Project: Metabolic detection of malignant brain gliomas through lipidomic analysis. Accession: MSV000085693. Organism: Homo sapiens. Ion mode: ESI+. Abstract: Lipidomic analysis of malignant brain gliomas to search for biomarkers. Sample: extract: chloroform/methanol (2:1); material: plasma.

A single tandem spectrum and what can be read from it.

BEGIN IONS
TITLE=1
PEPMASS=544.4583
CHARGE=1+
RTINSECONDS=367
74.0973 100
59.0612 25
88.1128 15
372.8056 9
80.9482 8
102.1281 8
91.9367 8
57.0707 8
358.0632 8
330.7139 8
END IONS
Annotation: Ion formula C31H62NO6+; adduct and structure open. Class: Glycerolipids. A better scan would help confirm this. (p = 0.96).
Assigned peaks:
57.0707 = C4H9+
